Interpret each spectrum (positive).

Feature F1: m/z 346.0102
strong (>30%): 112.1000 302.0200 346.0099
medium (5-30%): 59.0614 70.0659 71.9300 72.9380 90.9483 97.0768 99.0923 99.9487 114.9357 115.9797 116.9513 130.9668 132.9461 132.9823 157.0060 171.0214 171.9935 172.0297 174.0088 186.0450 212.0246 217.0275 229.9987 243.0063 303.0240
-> Probably not a sample metabolite as such: iron adduct ion, FeC10H14N2O8+. Estimated probability 0.72. It comes off at 2.9 min.

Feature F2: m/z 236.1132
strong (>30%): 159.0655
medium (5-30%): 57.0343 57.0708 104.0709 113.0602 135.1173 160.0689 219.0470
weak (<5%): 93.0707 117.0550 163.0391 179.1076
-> Likely triacetin, CC(=O)OCC(COC(C)=O)OC(C)=O or a close isomer (C9H14O6, [M+NH4]+). Estimated probability 0.81. It comes off at 3.0 min.
Chance of each structure for C9H14O6 [M+NH4]+: triacetin, CC(=O)OCC(COC(C)=O)OC(C)=O (0.41); 1,1-diacetyloxypropan-2-yl acetate, CC(=O)OC(C)C(OC(C)=O)OC(C)=O (0.04); something else (0.55)
Assigned peaks: 159.0655 C7H11O4+ (C2H7NO2 lost); 113.0602 C6H9O2+; 57.0708 C4H9+; 57.0343 C3H5O+

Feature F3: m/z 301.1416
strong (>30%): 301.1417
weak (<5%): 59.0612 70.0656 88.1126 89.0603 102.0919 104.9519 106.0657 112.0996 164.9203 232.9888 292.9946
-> Fragments with one fitting formula: 106.0657 C7H8N+, 89.0603 C4H9O2+, 88.1126 C5H14N+, 70.0656 C4H8N+, 59.0612 C2H7N2+. It comes off at 3.0 min.

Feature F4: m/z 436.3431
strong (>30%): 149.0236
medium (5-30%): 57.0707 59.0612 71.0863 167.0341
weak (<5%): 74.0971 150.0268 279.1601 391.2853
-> Ion C26H46NO4+, likely [M+NH4]+ of C26H42O4; structure open. Class: Benzene and substituted derivatives. Estimated probability 0.92. It comes off at 3.0 min.
Chance of each structure for C26H42O4 [M+NH4]+: Dinonyl phthalate, CCCCCCCCCOC(=O)c1ccccc1C(=O)OCCCCCCCCC (0.11); Octyl decyl phthalate, CCCCCCCCCCOC(=O)c1ccccc1C(=O)OCCCCCCCC (0.05); 1-O-heptyl 2-O-undecyl benzene-1,2-dicarboxylate, CCCCCCCCCCCOC(=O)c1ccccc1C(=O)OCCCCCCC (0.04); bis(2-ethylheptyl) benzene-1,2-dicarboxylate, CCCCCC(CC)COC(=O)c1ccccc1C(=O)OCC(CC)CCCCC (0.03); something else (0.77)
Assigned peaks: 167.0341 C8H7O4+; 149.0236 C8H5O3+; 71.0863 C5H11+; 57.0707 C4H9+

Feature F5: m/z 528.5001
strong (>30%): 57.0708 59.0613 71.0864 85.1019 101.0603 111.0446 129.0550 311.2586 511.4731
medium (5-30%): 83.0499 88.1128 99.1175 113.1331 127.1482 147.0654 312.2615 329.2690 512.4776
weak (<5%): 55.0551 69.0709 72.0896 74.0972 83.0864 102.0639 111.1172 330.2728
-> Ion C32H66NO4+, likely [M+NH4]+ of C32H62O4; structure open. Class: Fatty Acyls. Estimated probability 0.88. It comes off at 3.1 min.
Chance of each structure for C32H62O4 [M+NH4]+: bis(11-methyldodecyl) hexanedioate, CC(C)CCCCCCCCCCOC(=O)CCCCC(=O)OCCCCCCCCCCC(C)C (0.16); ditridecyl hexanedioate, CCCCCCCCCCCCCOC(=O)CCCCC(=O)OCCCCCCCCCCCCC (0.12); something else (0.72)
Assigned peaks: 511.4731 C32H63O4+ (NH3 lost); 329.2690 C19H37O4+; 147.0654 C6H11O4+; 129.0550 C6H9O3+; 127.1482 C9H19+; 113.1331 C8H17+; 111.0446 C6H7O2+; 101.0603 C5H9O2+; 99.1175 C7H15+; 85.1019 C6H13+; 83.0499 C5H7O+; 71.0864 C5H11+; 57.0708 C4H9+

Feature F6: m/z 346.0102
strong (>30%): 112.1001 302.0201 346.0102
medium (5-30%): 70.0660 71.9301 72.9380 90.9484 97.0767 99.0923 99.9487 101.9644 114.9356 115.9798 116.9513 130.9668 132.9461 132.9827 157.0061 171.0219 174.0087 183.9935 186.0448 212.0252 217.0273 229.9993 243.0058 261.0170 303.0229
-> Probably not a sample metabolite as such: iron adduct ion, FeC10H14N2O8+. Estimated probability 0.72. It comes off at 3.1 min.

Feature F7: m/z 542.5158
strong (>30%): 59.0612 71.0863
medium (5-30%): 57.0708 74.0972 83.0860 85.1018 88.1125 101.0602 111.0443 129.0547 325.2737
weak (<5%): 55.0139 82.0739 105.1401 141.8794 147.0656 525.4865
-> Fragments with one fitting formula: 88.1125 C5H14N+, 85.1018 C6H13+, 83.0860 C6H11+, 74.0972 C4H12N+, 71.0863 C5H11+, 59.0612 C2H7N2+, 57.0708 C4H9+. It comes off at 3.1 min.

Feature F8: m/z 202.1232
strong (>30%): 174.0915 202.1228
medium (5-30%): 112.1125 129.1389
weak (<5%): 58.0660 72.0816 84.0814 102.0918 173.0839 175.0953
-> Ion C13H16NO+, likely [M+H]+ of C13H15NO; structure open. Class: Quinolines and derivatives. Estimated probability 0.74. It comes off at 3.2 min.
Chance of each structure for C13H15NO [M+H]+: 6-ethoxy-2,4-dimethylquinoline, CCOc1ccc2nc(C)cc(C)c2c1 (0.42); 6-ethoxy-2,3-dimethylquinoline, CCOc1ccc2nc(C)c(C)cc2c1 (0.03); something else (0.55)
Assigned peaks: 202.1228 precursor; 174.0915 C11H12NO+ (C2H4 lost); 102.0918 C5H12NO+; 84.0814 C5H10N+

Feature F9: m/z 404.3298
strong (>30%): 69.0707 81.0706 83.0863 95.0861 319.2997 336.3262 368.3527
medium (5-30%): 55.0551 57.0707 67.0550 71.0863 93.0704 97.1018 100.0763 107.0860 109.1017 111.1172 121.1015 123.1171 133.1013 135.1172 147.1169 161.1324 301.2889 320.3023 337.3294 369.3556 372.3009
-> Ion formula probably C23H47ClNO2+. Estimated probability 0.52. It comes off at 3.2 min.
Assigned peaks: 368.3527 C23H46NO2+ (HCl lost); 336.3262 C22H42NO+ (CH5ClO lost); 161.1324 C12H17+; 147.1169 C11H15+; 135.1172 C10H15+; 133.1013 C10H13+; 123.1171 C9H15+; 121.1015 C9H13+; 111.1172 C8H15+; 109.1017 C8H13+; 107.0860 C8H11+; 100.0763 C5H10NO+; 97.1018 C7H13+; 95.0861 C7H11+; 93.0704 C7H9+; 83.0863 C6H11+; 81.0706 C6H9+; 71.0863 C5H11+; 69.0707 C5H9+; 67.0550 C5H7+; 57.0707 C4H9+; 55.0551 C4H7+

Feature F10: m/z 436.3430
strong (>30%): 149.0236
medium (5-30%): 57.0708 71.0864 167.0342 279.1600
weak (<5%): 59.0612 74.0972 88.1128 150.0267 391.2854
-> Ion C26H46NO4+, likely [M+NH4]+ of C26H42O4; structure open. Class: Benzene and substituted derivatives. Estimated probability 0.92. It comes off at 3.2 min.
Chance of each structure for C26H42O4 [M+NH4]+: Dinonyl phthalate, CCCCCCCCCOC(=O)c1ccccc1C(=O)OCCCCCCCCC (0.11); Octyl decyl phthalate, CCCCCCCCCCOC(=O)c1ccccc1C(=O)OCCCCCCCC (0.05); 1-O-heptyl 2-O-undecyl benzene-1,2-dicarboxylate, CCCCCCCCCCCOC(=O)c1ccccc1C(=O)OCCCCCCC (0.04); bis(2-ethylheptyl) benzene-1,2-dicarboxylate, CCCCCC(CC)COC(=O)c1ccccc1C(=O)OCC(CC)CCCCC (0.03); something else (0.77)
Assigned peaks: 391.2854 C24H39O4+ (C2H7N lost); 279.1600 C16H23O4+; 167.0342 C8H7O4+; 149.0236 C8H5O3+; 71.0864 C5H11+; 57.0708 C4H9+

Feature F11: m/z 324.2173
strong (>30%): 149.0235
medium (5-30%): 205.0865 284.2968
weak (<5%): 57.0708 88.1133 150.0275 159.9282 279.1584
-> Tentatively 2-O-(3-methylbutyl) 1-O-pentyl benzene-1,2-dicarboxylate, CCCCCOC(=O)c1ccccc1C(=O)OCCC(C)C or a related isomer (C18H26O4, [M+NH4]+). Class: Benzene and substituted derivatives. Estimated probability 0.51. It comes off at 3.3 min.
Assigned peaks: 149.0235 C8H5O3+

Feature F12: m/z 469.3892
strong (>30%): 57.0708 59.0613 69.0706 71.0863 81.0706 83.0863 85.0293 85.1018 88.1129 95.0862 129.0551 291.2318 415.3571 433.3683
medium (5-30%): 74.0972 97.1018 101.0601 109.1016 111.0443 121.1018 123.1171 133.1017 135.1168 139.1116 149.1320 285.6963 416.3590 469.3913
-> Neutral losses: 2 H2O to 433.3683. Fragments with one fitting formula: 135.1168 C10H15+, 133.1017 C10H13+, 123.1171 C9H15+, 121.1018 C9H13+, 109.1016 C8H13+, 97.1018 C7H13+, 95.0862 C7H11+, 88.1129 C5H14N+, 85.1018 C6H13+, 85.0293 C4H5O2+, 83.0863 C6H11+, 81.0706 C6H9+, 74.0972 C4H12N+, 71.0863 C5H11+, 69.0706 C5H9+, 59.0613 C2H7N2+, 57.0708 C4H9+. It comes off at 3.3 min.

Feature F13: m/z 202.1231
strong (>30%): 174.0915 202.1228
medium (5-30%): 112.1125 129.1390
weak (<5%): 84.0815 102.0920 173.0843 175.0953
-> Ion C13H16NO+, likely [M+H]+ of C13H15NO; structure open. Class: Quinolines and derivatives. Estimated probability 0.74. It comes off at 3.3 min.
Chance of each structure for C13H15NO [M+H]+: 6-ethoxy-2,4-dimethylquinoline, CCOc1ccc2nc(C)cc(C)c2c1 (0.42); 6-ethoxy-2,3-dimethylquinoline, CCOc1ccc2nc(C)c(C)cc2c1 (0.03); something else (0.55)
Assigned peaks: 202.1228 precursor; 174.0915 C11H12NO+ (C2H4 lost); 84.0815 C5H10N+

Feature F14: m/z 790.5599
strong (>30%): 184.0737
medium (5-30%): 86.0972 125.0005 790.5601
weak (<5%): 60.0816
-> Tentatively the lipid PC 34:2;O2 (C42H80NO10P, [M+H]+). Estimated probability 0.63. It comes off at 3.3 min.
Assigned peaks: 790.5601 precursor; 184.0737 C5H15NO4P+; 125.0005 C2H6O4P+; 86.0972 C5H12N+

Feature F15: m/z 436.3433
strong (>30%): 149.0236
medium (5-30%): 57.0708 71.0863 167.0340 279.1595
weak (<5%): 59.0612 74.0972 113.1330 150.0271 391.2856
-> Ion C26H46NO4+, likely [M+NH4]+ of C26H42O4; structure open. Estimated probability 0.92. It comes off at 3.3 min.
Chance of each structure for C26H42O4 [M+NH4]+: Dinonyl phthalate, CCCCCCCCCOC(=O)c1ccccc1C(=O)OCCCCCCCCC (0.11); Octyl decyl phthalate, CCCCCCCCCCOC(=O)c1ccccc1C(=O)OCCCCCCCC (0.05); 1-O-heptyl 2-O-undecyl benzene-1,2-dicarboxylate, CCCCCCCCCCCOC(=O)c1ccccc1C(=O)OCCCCCCC (0.04); bis(2-ethylheptyl) benzene-1,2-dicarboxylate, CCCCCC(CC)COC(=O)c1ccccc1C(=O)OCC(CC)CCCCC (0.03); something else (0.77)
Assigned peaks: 279.1595 C16H23O4+; 167.0340 C8H7O4+; 149.0236 C8H5O3+; 71.0863 C5H11+; 57.0708 C4H9+

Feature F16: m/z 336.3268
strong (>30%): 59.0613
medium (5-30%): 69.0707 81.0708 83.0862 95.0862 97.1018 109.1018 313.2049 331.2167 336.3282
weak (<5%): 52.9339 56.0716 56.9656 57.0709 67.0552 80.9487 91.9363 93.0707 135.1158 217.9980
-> Ion formula probably C22H42NO+. A better scan would help confirm this. Much of the strong signal is not assigned to this ion. It comes off at 3.4 min.

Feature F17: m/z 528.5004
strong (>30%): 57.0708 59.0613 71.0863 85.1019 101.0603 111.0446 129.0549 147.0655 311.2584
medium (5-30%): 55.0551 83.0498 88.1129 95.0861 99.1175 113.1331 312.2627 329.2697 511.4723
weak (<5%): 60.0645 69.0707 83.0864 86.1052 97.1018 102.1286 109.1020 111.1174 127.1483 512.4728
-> Ion C32H66NO4+, likely [M+NH4]+ of C32H62O4; structure open. Class: Fatty Acyls. Estimated probability 0.90. It comes off at 3.4 min.
Chance of each structure for C32H62O4 [M+NH4]+: bis(11-methyldodecyl) hexanedioate, CC(C)CCCCCCCCCCOC(=O)CCCCC(=O)OCCCCCCCCCCC(C)C (0.16); ditridecyl hexanedioate, CCCCCCCCCCCCCOC(=O)CCCCC(=O)OCCCCCCCCCCCCC (0.12); something else (0.72)
Assigned peaks: 511.4723 C32H63O4+ (NH3 lost); 329.2697 C19H37O4+; 147.0655 C6H11O4+; 129.0549 C6H9O3+; 127.1483 C9H19+; 113.1331 C8H17+; 111.0446 C6H7O2+; 101.0603 C5H9O2+; 99.1175 C7H15+; 95.0861 C7H11+; 85.1019 C6H13+; 83.0498 C5H7O+; 71.0863 C5H11+; 57.0708 C4H9+; 55.0551 C4H7+

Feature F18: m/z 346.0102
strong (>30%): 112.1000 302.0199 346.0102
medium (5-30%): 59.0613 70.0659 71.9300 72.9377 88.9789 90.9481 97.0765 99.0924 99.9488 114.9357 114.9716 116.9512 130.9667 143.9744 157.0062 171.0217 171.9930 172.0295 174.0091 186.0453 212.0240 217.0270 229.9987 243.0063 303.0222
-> Probably not a sample metabolite as such: iron adduct ion, FeC10H14N2O8+. Estimated probability 0.56. It comes off at 3.4 min.

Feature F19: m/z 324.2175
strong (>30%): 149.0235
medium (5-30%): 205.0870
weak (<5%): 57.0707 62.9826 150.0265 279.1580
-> Tentatively 2-O-(3-methylbutyl) 1-O-pentyl benzene-1,2-dicarboxylate, CCCCCOC(=O)c1ccccc1C(=O)OCCC(C)C or a related isomer (C18H26O4, [M+NH4]+). Class: Benzene and substituted derivatives. Estimated probability 0.51. It comes off at 3.5 min.
Assigned peaks: 149.0235 C8H5O3+

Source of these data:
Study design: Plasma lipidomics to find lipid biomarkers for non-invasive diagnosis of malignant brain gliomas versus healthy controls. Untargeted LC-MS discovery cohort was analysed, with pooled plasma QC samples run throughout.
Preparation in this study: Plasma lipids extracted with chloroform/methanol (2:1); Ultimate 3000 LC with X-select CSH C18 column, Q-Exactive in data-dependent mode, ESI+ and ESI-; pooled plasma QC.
Sample metadata: run type: pooled QC
Data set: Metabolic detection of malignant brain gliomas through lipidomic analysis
